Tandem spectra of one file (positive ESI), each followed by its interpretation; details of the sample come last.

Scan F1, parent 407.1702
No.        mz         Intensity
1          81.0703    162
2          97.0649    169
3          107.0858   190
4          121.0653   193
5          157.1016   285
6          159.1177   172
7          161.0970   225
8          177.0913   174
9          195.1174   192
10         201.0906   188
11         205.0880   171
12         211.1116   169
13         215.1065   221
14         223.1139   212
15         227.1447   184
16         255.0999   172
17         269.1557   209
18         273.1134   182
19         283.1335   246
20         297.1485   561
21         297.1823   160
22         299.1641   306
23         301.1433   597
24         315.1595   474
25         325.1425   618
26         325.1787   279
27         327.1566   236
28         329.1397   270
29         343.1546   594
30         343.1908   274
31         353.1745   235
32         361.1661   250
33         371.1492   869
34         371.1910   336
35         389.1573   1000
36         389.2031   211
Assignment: Losses from the precursor: 2 H2O to 371.1492, CH2O2 to 361.1661, CH2O2 + H2O to 343.1546. Fragments with one fitting formula: 159.1177 C12H15+, 157.1016 C12H13+, 121.0653 C8H9O+, 107.0858 C8H11+, 97.0649 C6H9O+, 81.0703 C6H9+. Retention time: 5.9 min.

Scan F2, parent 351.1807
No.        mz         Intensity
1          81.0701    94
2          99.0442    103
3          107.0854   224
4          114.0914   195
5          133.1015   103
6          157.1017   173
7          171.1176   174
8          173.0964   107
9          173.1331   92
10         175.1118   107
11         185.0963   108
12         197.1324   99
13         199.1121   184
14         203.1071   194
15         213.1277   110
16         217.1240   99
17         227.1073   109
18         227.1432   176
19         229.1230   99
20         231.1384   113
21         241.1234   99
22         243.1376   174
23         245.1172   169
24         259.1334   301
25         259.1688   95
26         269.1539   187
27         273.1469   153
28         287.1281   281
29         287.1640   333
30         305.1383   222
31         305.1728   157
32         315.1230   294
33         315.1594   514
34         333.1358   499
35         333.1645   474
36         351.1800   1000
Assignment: C19H27O6+; most likely C19H26O6 as [M+H]+. No structure assigned. Retention time: 5.9 min.
Annotated peaks: 351.1800: C19H27O6+ (precursor); 315.1594: C19H23O4+ loss of 2 H2O; 305.1383: C17H21O5+ loss of C2H6O; 287.1640: C18H23O3+ loss of CH2O2 + H2O; 287.1281: C17H19O4+ loss of C2H8O2; 269.1539: C18H21O2+ loss of CH6O4; 259.1688: C17H23O2+ loss of C2H4O4; 259.1334: C16H19O3+ loss of C3H8O3; 245.1172: C15H17O3+ loss of C4H10O3; 243.1376: C16H19O2+ loss of C3H8O4; 241.1234: C16H17O2+ loss of C3H10O4; 231.1384: C15H19O2+ loss of C4H8O4; 229.1230: C15H17O2+ loss of C4H10O4; 227.1432: C16H19O+ loss of C3H8O5; 213.1277: C15H17O+ loss of C4H10O5; 203.1071: C13H15O2+ loss of C6H12O4; 199.1121: C14H15O+ loss of C5H12O5; 197.1324: C15H17+ loss of C4H10O6; 185.0963: C13H13O+ loss of C6H14O5; 175.1118: C12H15O+ loss of C7H12O5; 173.1331: C13H17+ loss of C6H10O6; 173.0964: C12H13O+ loss of C7H14O5; 171.1176: C13H15+ loss of C6H12O6; 157.1017: C12H13+ loss of C7H14O6; 133.1015: C10H13+; 107.0854: C8H11+; 99.0442: C5H7O2+; 81.0701: C6H9+

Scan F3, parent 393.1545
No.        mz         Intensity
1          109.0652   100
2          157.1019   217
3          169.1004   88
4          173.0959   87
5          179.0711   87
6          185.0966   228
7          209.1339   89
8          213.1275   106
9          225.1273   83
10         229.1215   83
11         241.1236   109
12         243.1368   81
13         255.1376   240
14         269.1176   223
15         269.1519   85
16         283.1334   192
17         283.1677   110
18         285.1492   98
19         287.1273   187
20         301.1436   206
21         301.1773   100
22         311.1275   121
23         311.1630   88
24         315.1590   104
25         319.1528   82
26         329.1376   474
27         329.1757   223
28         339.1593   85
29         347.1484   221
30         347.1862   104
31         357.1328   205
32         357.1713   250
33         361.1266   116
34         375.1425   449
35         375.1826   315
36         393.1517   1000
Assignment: Losses from the precursor: 2 H2O to 357.1328, CH2O2 to 347.1484, CH2O2 + H2O to 329.1376. Fragments with one fitting formula: 157.1019 C12H13+, 109.0652 C7H9O+. Retention time: 6.0 min.

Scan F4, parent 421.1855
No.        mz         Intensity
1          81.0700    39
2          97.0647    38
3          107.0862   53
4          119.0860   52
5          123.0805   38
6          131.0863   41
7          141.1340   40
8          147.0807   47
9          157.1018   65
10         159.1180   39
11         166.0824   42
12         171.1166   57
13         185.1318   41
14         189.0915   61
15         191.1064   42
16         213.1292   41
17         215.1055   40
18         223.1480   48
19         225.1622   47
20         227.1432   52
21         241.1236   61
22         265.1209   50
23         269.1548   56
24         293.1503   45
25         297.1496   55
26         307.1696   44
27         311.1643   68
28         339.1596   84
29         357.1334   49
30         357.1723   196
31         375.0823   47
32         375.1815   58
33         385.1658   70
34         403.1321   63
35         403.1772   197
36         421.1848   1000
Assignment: C22H29O8+; most likely C22H28O8 as [M+H]+. No structure assigned. Retention time: 6.0 min.
Annotated peaks: 421.1848: C22H29O8+ (precursor); 403.1772: C22H27O7+ loss of H2O; 385.1658: C22H25O6+ loss of 2 H2O; 375.1815: C21H27O6+ loss of CH2O2; 357.1334: C20H21O6+ loss of C2H8O2; 339.1596: C21H23O4+ loss of CH6O4; 311.1643: C20H23O3+ loss of C2H6O5; 307.1696: C21H23O2+ loss of CH6O6; 297.1496: C19H21O3+ loss of C3H8O5; 269.1548: C18H21O2+ loss of C4H8O6; 241.1236: C16H17O2+ loss of C6H12O6; 227.1432: C16H19O+ loss of C6H10O7; 223.1480: C17H19+ loss of C5H10O8; 191.1064: C12H15O2+; 189.0915: C12H13O2+; 171.1166: C13H15+; 159.1180: C12H15+; 157.1018: C12H13+; 147.0807: C10H11O+; 131.0863: C10H11+; 123.0805: C8H11O+; 119.0860: C9H11+; 107.0862: C8H11+; 97.0647: C6H9O+; 81.0700: C6H9+

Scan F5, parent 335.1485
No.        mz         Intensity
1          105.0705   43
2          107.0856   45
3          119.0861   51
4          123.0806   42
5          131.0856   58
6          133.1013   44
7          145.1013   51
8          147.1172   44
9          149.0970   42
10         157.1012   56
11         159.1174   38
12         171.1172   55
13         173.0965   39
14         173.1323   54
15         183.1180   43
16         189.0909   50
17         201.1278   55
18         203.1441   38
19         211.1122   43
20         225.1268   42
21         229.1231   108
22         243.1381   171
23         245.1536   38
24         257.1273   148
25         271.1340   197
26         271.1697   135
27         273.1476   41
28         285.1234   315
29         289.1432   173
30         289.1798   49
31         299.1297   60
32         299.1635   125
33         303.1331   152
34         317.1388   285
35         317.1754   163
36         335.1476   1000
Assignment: C18H23O6+; most likely C18H22O6 as [M+H]+. No structure assigned. Retention time: 6.0 min.
Annotated peaks: 335.1476: C18H23O6+ (precursor); 317.1388: C18H21O5+ loss of H2O; 289.1432: C17H21O4+ loss of CH2O2; 271.1340: C17H19O3+ loss of CH2O2 + H2O; 245.1536: C16H21O2+ loss of C2H2O4; 243.1381: C16H19O2+ loss of C2H4O4; 229.1231: C15H17O2+ loss of C3H6O4; 225.1268: C16H17O+ loss of C2H6O5; 211.1122: C15H15O+ loss of C3H8O5; 203.1441: C14H19O+ loss of C4H4O5; 201.1278: C14H17O+ loss of C4H6O5; 189.0909: C12H13O2+ loss of C6H10O4; 183.1180: C14H15+ loss of C4H8O6; 173.1323: C13H17+ loss of C5H6O6; 173.0965: C12H13O+ loss of C6H10O5; 171.1172: C13H15+ loss of C5H8O6; 159.1174: C12H15+ loss of C6H8O6; 157.1012: C12H13+ loss of C6H10O6; 149.0970: C10H13O+ loss of C8H10O5; 147.1172: C11H15+ loss of C7H8O6; 145.1013: C11H13+ loss of C7H10O6; 133.1013: C10H13+; 131.0856: C10H11+; 123.0806: C8H11O+; 119.0861: C9H11+; 107.0856: C8H11+; 105.0705: C8H9+

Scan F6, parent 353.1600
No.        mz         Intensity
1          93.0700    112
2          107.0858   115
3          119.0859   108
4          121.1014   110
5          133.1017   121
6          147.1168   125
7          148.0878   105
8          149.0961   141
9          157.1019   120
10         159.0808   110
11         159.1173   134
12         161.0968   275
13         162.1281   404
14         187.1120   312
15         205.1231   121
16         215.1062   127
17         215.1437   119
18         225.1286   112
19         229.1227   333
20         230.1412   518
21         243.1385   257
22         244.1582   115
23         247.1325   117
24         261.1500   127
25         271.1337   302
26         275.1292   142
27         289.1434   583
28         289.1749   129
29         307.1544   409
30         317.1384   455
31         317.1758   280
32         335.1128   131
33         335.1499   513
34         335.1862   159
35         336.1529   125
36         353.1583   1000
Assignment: C18H25O7+; most likely C18H24O7 as [M+H]+. No structure assigned. Retention time: 6.0 min.
Annotated peaks: 353.1583: C18H25O7+ (precursor); 335.1499: C18H23O6+ loss of H2O; 317.1384: C18H21O5+ loss of 2 H2O; 307.1544: C17H23O5+ loss of CH2O2; 289.1434: C17H21O4+ loss of CH2O2 + H2O; 275.1292: C16H19O4+ loss of C2H6O3; 271.1337: C17H19O3+ loss of CH6O4; 261.1500: C16H21O3+ loss of C2H4O4; 247.1325: C15H19O3+ loss of C3H6O4; 243.1385: C16H19O2+ loss of C2H6O5; 229.1227: C15H17O2+ loss of C3H8O5; 225.1286: C16H17O+ loss of C2H8O6; 215.1437: C15H19O+ loss of C3H6O6; 215.1062: C14H15O2+ loss of C4H10O5; 205.1231: C13H17O2+ loss of C5H8O5; 187.1120: C13H15O+ loss of C5H10O6; 161.0968: C11H13O+ loss of C7H12O6; 159.1173: C12H15+ loss of C6H10O7; 159.0808: C11H11O+ loss of C7H14O6; 157.1019: C12H13+ loss of C6H12O7; 149.0961: C10H13O+; 148.0878: C10H12O+•; 147.1168: C11H15+; 133.1017: C10H13+; 121.1014: C9H13+; 119.0859: C9H11+; 107.0858: C8H11+; 93.0700: C7H9+
Candidates for C18H24O7 [M+H]+, with the chance of each: CC1C(=O)OC2CC34C5CC(C(C)(C)C)C3C(O)OC4(C(=O)O5)C21O: 8%; CC(=O)C1=C(C(=O)O)OC2C(O)C3(O)CCCCC3C(C)(C1=O)C2C: 4%; none of these: 88%

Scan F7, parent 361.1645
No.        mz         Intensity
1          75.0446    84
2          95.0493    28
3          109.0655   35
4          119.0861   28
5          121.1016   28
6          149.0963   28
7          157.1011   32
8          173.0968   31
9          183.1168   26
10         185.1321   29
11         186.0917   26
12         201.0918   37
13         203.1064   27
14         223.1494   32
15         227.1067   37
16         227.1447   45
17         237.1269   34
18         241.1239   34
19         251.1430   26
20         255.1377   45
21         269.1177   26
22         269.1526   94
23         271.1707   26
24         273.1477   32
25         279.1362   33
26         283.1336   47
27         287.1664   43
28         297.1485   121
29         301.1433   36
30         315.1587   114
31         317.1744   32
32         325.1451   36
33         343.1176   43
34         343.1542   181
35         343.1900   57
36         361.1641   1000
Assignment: C20H25O6+; most likely C20H24O6 as [M+H]+. No structure assigned. Retention time: 6.0 min.
Annotated peaks: 361.1641: C20H25O6+ (precursor); 343.1542: C20H23O5+ loss of H2O; 325.1451: C20H21O4+ loss of 2 H2O; 317.1744: C19H25O4+ loss of CO2; 315.1587: C19H23O4+ loss of CH2O2; 301.1433: C18H21O4+ loss of C2H4O2; 297.1485: C19H21O3+ loss of CH2O2 + H2O; 283.1336: C18H19O3+ loss of C2H6O3; 271.1707: C18H23O2+ loss of C2H2O4; 269.1177: C17H17O3+ loss of C3H8O3; 255.1377: C17H19O2+ loss of C3H6O4; 251.1430: C18H19O+ loss of C2H6O5; 237.1269: C17H17O+ loss of C3H8O5; 227.1067: C15H15O2+ loss of C5H10O4; 223.1494: C17H19+ loss of C3H6O6; 203.1064: C13H15O2+ loss of C7H10O4; 201.0918: C13H13O2+ loss of C7H12O4; 185.1321: C14H17+ loss of C6H8O6; 183.1168: C14H15+ loss of C6H10O6; 173.0968: C12H13O+ loss of C8H12O5; 157.1011: C12H13+; 149.0963: C10H13O+; 121.1016: C9H13+; 119.0861: C9H11+; 109.0655: C7H9O+; 95.0493: C6H7O+; 75.0446: C3H7O2+

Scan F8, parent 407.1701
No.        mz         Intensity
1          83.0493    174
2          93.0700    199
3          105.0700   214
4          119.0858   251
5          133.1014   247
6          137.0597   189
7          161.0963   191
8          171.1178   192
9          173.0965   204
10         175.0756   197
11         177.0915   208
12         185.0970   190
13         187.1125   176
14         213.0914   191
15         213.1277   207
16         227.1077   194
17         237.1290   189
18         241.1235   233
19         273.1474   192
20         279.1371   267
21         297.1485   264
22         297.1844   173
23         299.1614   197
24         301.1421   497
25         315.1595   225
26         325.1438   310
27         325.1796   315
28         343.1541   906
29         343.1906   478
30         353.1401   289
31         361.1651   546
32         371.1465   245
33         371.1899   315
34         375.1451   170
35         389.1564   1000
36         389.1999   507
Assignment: Losses from the precursor: CH4O to 375.1451, CH2O2 to 361.1651, CH2O2 + H2O to 343.1541, C6H12O6 to 227.1077. Fragments with one fitting formula: 171.1178 C13H15+, 133.1014 C10H13+, 119.0858 C9H11+, 105.0700 C8H9+, 93.0700 C7H9+, 83.0493 C5H7O+. Retention time: 6.0 min.

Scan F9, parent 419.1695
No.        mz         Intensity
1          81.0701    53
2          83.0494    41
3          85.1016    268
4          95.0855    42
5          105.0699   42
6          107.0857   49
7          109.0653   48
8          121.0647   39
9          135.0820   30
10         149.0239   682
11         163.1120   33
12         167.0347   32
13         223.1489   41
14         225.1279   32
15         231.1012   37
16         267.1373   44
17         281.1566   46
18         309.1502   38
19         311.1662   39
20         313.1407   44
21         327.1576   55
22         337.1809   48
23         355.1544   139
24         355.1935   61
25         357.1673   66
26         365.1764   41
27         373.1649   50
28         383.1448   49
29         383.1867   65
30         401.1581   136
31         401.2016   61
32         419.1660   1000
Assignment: Losses from the precursor: H2O to 401.1581, CH2O2 + H2O to 355.1544. Fragments with one fitting formula: 109.0653 C7H9O+, 107.0857 C8H11+, 105.0699 C8H9+, 95.0855 C7H11+, 85.1016 C6H13+, 83.0494 C5H7O+, 81.0701 C6H9+. Retention time: 6.0 min.

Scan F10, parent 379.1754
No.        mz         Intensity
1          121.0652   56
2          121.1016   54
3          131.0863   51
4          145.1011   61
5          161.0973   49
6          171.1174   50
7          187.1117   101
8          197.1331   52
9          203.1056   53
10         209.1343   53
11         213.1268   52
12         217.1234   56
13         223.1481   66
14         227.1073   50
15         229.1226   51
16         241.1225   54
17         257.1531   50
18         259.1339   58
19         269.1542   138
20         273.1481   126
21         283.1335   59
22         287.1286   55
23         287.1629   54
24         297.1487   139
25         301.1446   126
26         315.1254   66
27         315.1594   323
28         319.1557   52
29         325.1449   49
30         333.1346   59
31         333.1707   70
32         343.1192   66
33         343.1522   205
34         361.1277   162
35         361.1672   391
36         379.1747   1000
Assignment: C20H27O7+; most likely C20H26O7 as [M+H]+. No structure assigned. Retention time: 6.1 min.
Annotated peaks: 379.1747: C20H27O7+ (precursor); 333.1707: C19H25O5+ loss of CH2O2; 333.1346: C18H21O6+ loss of C2H6O; 325.1449: C20H21O4+ loss of 3 H2O; 319.1557: C18H23O5+ loss of C2H4O2; 315.1594: C19H23O4+ loss of CH2O2 + H2O; 301.1446: C18H21O4+ loss of C2H6O3; 297.1487: C19H21O3+ loss of CH6O4; 287.1286: C17H19O4+ loss of C3H8O3; 283.1335: C18H19O3+ loss of C2H8O4; 273.1481: C17H21O3+ loss of C3H6O4; 269.1542: C18H21O2+ loss of C2H6O5; 259.1339: C16H19O3+ loss of C4H8O4; 257.1531: C17H21O2+ loss of C3H6O5; 241.1225: C16H17O2+ loss of C4H10O5; 229.1226: C15H17O2+ loss of C5H10O5; 227.1073: C15H15O2+ loss of C5H12O5; 223.1481: C17H19+ loss of C3H8O7; 217.1234: C14H17O2+ loss of C6H10O5; 213.1268: C15H17O+ loss of C5H10O6; 197.1331: C15H17+ loss of C5H10O7; 187.1117: C13H15O+ loss of C7H12O6; 171.1174: C13H15+; 161.0973: C11H13O+; 145.1011: C11H13+; 131.0863: C10H11+; 121.1016: C9H13+; 121.0652: C8H9O+

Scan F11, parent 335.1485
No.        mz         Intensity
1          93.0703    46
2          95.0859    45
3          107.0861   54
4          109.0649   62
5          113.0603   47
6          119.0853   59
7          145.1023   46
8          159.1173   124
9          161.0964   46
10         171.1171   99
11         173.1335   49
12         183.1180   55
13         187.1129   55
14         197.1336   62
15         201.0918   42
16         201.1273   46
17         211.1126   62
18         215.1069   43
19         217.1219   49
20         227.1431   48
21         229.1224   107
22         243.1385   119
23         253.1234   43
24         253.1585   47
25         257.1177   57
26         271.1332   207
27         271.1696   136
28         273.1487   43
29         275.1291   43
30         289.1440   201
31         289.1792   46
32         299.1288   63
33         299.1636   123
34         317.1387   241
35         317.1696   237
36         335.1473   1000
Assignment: Losses from the precursor: H2O to 317.1387, CH2O2 to 289.1440, CH2O2 + H2O to 271.1332, C6H8O6 to 159.1173. Fragments with one fitting formula: 173.1335 C13H17+, 171.1171 C13H15+, 159.1173 C12H15+, 119.0853 C9H11+, 113.0603 C6H9O2+, 109.0649 C7H9O+, 107.0861 C8H11+, 95.0859 C7H11+, 93.0703 C7H9+. Retention time: 6.1 min.

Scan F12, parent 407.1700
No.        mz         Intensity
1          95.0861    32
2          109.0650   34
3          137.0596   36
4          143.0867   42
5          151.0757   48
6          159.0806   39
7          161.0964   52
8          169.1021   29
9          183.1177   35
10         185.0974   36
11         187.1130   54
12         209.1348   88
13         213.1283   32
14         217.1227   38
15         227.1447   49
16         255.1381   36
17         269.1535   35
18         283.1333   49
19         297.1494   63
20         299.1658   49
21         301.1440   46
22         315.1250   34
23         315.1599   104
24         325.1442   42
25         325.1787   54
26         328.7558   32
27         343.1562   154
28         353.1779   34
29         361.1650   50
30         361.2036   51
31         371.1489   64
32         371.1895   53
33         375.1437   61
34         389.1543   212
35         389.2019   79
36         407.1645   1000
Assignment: Losses from the precursor: CH4O to 375.1437, 2 H2O to 371.1489, CH2O2 to 361.1650. Fragments with one fitting formula: 169.1021 C13H13+, 109.0650 C7H9O+, 95.0861 C7H11+. Retention time: 6.1 min.

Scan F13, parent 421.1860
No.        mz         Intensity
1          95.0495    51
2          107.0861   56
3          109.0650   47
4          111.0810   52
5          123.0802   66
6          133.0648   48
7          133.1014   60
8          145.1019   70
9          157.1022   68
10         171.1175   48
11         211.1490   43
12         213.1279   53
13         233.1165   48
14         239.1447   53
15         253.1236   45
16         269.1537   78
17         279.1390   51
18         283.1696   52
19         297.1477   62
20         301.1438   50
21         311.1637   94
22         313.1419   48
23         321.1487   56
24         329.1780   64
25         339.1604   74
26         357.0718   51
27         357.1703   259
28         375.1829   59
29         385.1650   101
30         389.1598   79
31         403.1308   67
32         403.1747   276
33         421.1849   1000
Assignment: C22H29O8+; most likely C22H28O8 as [M+H]+. No structure assigned. Retention time: 6.1 min.
Annotated peaks: 421.1849: C22H29O8+ (precursor); 403.1747: C22H27O7+ loss of H2O; 389.1598: C21H25O7+ loss of CH4O; 385.1650: C22H25O6+ loss of 2 H2O; 357.1703: C21H25O5+ loss of CH2O2 + H2O; 339.1604: C21H23O4+ loss of CH6O4; 321.1487: C21H21O3+ loss of CH8O5; 311.1637: C20H23O3+ loss of C2H6O5; 301.1438: C18H21O4+ loss of C4H8O4; 283.1696: C19H23O2+ loss of C3H6O6; 279.1390: C19H19O2+ loss of C3H10O6; 269.1537: C18H21O2+ loss of C4H8O6; 253.1236: C17H17O2+ loss of C5H12O6; 213.1279: C15H17O+; 211.1490: C16H19+; 171.1175: C13H15+; 157.1022: C12H13+; 145.1019: C11H13+; 133.1014: C10H13+; 133.0648: C9H9O+; 123.0802: C8H11O+; 111.0810: C7H11O+; 109.0650: C7H9O+; 107.0861: C8H11+; 95.0495: C6H7O+

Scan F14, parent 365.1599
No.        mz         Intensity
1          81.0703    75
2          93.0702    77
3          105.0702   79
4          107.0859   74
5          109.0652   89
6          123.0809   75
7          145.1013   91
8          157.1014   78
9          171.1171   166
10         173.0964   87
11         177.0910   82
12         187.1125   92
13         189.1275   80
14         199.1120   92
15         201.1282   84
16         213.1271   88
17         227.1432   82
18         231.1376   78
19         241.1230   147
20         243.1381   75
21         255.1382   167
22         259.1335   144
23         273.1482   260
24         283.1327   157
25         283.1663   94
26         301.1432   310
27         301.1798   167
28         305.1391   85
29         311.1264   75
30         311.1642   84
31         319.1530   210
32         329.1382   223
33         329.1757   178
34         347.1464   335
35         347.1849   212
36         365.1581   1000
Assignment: C19H25O7+; most likely C19H24O7 as [M+H]+. No structure assigned. Retention time: 6.2 min.
Annotated peaks: 365.1581: C19H25O7+ (precursor); 329.1382: C19H21O5+ loss of 2 H2O; 305.1391: C17H21O5+ loss of C2H4O2; 301.1432: C18H21O4+ loss of CH2O2 + H2O; 283.1327: C18H19O3+ loss of CH6O4; 273.1482: C17H21O3+ loss of C2H4O4; 259.1335: C16H19O3+ loss of C3H6O4; 255.1382: C17H19O2+ loss of C2H6O5; 243.1381: C16H19O2+ loss of C3H6O5; 241.1230: C16H17O2+ loss of C3H8O5; 231.1376: C15H19O2+ loss of C4H6O5; 227.1432: C16H19O+ loss of C3H6O6; 213.1271: C15H17O+ loss of C4H8O6; 201.1282: C14H17O+ loss of C5H8O6; 199.1120: C14H15O+ loss of C5H10O6; 189.1275: C13H17O+ loss of C6H8O6; 187.1125: C13H15O+ loss of C6H10O6; 177.0910: C11H13O2+ loss of C8H12O5; 173.0964: C12H13O+ loss of C7H12O6; 171.1171: C13H15+ loss of C6H10O7; 157.1014: C12H13+; 145.1013: C11H13+; 123.0809: C8H11O+; 109.0652: C7H9O+; 107.0859: C8H11+; 105.0702: C8H9+; 93.0702: C7H9+; 81.0703: C6H9+

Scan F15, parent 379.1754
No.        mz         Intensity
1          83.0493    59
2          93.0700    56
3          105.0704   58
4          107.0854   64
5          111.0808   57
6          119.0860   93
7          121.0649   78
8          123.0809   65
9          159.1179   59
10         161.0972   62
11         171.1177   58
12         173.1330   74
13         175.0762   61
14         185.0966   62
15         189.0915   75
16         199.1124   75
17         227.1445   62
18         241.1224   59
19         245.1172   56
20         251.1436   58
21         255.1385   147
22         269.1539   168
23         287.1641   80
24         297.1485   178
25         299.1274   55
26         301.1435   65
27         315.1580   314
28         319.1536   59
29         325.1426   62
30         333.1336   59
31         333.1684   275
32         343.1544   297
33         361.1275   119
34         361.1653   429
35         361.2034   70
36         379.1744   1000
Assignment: C20H27O7+; most likely C20H26O7 as [M+H]+. No structure assigned. Retention time: 6.3 min.
Annotated peaks: 379.1744: C20H27O7+ (precursor); 361.1653: C20H25O6+ loss of H2O; 343.1544: C20H23O5+ loss of 2 H2O; 333.1336: C18H21O6+ loss of C2H6O; 319.1536: C18H23O5+ loss of C2H4O2; 301.1435: C18H21O4+ loss of C2H6O3; 299.1274: C18H19O4+ loss of C2H8O3; 297.1485: C19H21O3+ loss of CH6O4; 287.1641: C18H23O3+ loss of C2H4O4; 269.1539: C18H21O2+ loss of C2H6O5; 255.1385: C17H19O2+ loss of C3H8O5; 251.1436: C18H19O+ loss of C2H8O6; 245.1172: C15H17O3+ loss of C5H10O4; 241.1224: C16H17O2+ loss of C4H10O5; 227.1445: C16H19O+ loss of C4H8O6; 199.1124: C14H15O+ loss of C6H12O6; 189.0915: C12H13O2+ loss of C8H14O5; 185.0966: C13H13O+ loss of C7H14O6; 175.0762: C11H11O2+; 173.1330: C13H17+; 171.1177: C13H15+; 161.0972: C11H13O+; 159.1179: C12H15+; 123.0809: C8H11O+; 121.0649: C8H9O+; 119.0860: C9H11+; 111.0808: C7H11O+; 107.0854: C8H11+; 105.0704: C8H9+; 93.0700: C7H9+; 83.0493: C5H7O+

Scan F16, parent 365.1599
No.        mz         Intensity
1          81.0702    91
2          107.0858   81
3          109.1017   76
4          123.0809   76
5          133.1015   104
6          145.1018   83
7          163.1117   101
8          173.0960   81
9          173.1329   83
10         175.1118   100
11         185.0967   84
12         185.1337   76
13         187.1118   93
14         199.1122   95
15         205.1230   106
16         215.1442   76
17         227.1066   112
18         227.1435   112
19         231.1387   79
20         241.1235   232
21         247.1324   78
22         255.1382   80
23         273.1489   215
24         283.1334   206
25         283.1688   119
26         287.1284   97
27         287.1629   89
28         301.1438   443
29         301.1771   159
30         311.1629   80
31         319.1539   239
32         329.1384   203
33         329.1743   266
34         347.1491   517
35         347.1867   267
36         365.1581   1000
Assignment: C19H25O7+; most likely C19H24O7 as [M+H]+. No structure assigned. Retention time: 6.3 min.
Annotated peaks: 365.1581: C19H25O7+ (precursor); 347.1491: C19H23O6+ loss of H2O; 329.1384: C19H21O5+ loss of 2 H2O; 319.1539: C18H23O5+ loss of CH2O2; 301.1438: C18H21O4+ loss of CH2O2 + H2O; 287.1284: C17H19O4+ loss of C2H6O3; 283.1334: C18H19O3+ loss of CH6O4; 273.1489: C17H21O3+ loss of C2H4O4; 255.1382: C17H19O2+ loss of C2H6O5; 247.1324: C15H19O3+ loss of C4H6O4; 241.1235: C16H17O2+ loss of C3H8O5; 231.1387: C15H19O2+ loss of C4H6O5; 227.1435: C16H19O+ loss of C3H6O6; 227.1066: C15H15O2+ loss of C4H10O5; 215.1442: C15H19O+ loss of C4H6O6; 205.1230: C13H17O2+ loss of C6H8O5; 199.1122: C14H15O+ loss of C5H10O6; 187.1118: C13H15O+ loss of C6H10O6; 185.1337: C14H17+ loss of C5H8O7; 185.0967: C13H13O+ loss of C6H12O6; 175.1118: C12H15O+ loss of C7H10O6; 173.1329: C13H17+ loss of C6H8O7; 173.0960: C12H13O+ loss of C7H12O6; 163.1117: C11H15O+; 145.1018: C11H13+; 133.1015: C10H13+; 123.0809: C8H11O+; 109.1017: C8H13+; 107.0858: C8H11+; 81.0702: C6H9+

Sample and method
Source given for the study: environmental samples
Instrument: Q-Exactive
Study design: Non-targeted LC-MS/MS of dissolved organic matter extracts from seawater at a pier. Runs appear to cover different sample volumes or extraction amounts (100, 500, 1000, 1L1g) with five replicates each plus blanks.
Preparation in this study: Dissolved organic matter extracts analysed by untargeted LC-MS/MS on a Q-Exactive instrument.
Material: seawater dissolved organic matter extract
Method: Q-Exactive LC-MS/MS
Dataset: DOM Scripps Pier - 02162016
